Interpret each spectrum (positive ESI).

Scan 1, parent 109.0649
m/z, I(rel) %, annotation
109.0649, 100, C7H9O+ precursor
105.0034, 3, 
96.0095, 4, 
91.0545, 6, C7H7+
87.0042, 51, 
86.0065, 7, 
81.0701, 32, C6H9+
79.0546, 20, C6H7+
77.9991, 7, 
72.9375, 4, 
67.9354, 6, 
67.0547, 23, C5H7+
55.0547, 2, C4H7+
Result: Ion formula C7H9O+; adduct and structure open. Confidence 1.00. Eluted at 3.8 min.

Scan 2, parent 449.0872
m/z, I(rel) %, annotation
404.0841, 12, 
403.0813, 100, C23H15O7+
385.0700, 14, C23H13O6+
293.7752, 5, 
260.0024, 6, 
222.9840, 5, 
203.0435, 6, 
193.2290, 5, 
94.9841, 5, 
86.0469, 5, 
Result: Ion formula probably C24H17O9+. A better scan would help confirm this. Confidence 0.73. Eluted at 3.8 min.

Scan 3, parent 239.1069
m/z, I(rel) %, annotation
239.1067, 12, C16H15O2+ precursor
145.0649, 40, C10H9O+
107.0492, 100, C7H7O+
Result: Likely formula C16H14O2 ([M+H]+, ion C16H15O2+). Confidence 0.71. Eluted at 3.8 min.
Possible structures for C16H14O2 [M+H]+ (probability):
4-[(4-prop-2-ynoxyphenyl)methyl]phenol, C#CCOc1ccc(Cc2ccc(O)cc2)cc1: 6%
2-(4H-chromen-2-ylmethyl)phenol, Oc1ccccc1CC1=CCc2ccccc2O1: 3%
2-(2,3-dihydro-1-benzofuran-2-yl)-2,3-dihydro-1-benzofuran, c1ccc2c(c1)CC(C1Cc3ccccc3O1)O2: 3%
other: 88%

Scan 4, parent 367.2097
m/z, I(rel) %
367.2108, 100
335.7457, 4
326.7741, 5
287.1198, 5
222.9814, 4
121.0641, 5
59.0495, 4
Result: Ion formula probably C18H32NaO6+. A better scan would help confirm this. Eluted at 3.8 min.

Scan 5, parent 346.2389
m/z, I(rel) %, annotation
346.2384, 100, C21H32NO3+ precursor
330.9727, 3, 
297.7943, 4, 
174.0918, 14, C11H12NO+
130.0499, 5, C5H8NO3+
Result: Ion formula probably C21H32NO3+. A better scan would help confirm this. Confidence 0.75. Eluted at 4.0 min.

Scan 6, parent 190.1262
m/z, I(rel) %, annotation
190.1262, 100, C9H20NOS+ precursor
173.1330, 9, 
147.1168, 7, 
145.1018, 5, 
139.0370, 3, 
134.0637, 30, C5H12NOS+
131.0861, 7, 
109.1010, 3, C8H13+
107.0858, 7, C8H11+
105.0702, 5, 
86.0966, 6, C5H12N+
78.0010, 10, CH4NOS+
57.0705, 17, C4H9+
Result: Likely formula C9H19NOS ([M+H]+, ion C9H20NOS+). Confidence 0.71. Eluted at 4.0 min.

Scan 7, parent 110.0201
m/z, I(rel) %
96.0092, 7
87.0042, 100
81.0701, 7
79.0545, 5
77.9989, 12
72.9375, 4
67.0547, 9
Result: Not annotated. Eluted at 4.1 min.

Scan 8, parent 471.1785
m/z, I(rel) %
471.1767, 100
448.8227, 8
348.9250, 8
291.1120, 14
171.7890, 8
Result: Ion formula C27H28NaO6+; adduct and structure open. Another ion of the same compound would help confirm this. Eluted at 4.1 min.

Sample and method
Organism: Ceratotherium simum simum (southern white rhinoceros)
Acquired on: Q Exactive
Sample metadata: health: healthy; sex: female; method: C18 reverse phase, positive ESI, Q Exactive; extract: methanol-water (1:1); material: feces
Project: SD Zoo - Rhino fecal samples 2019
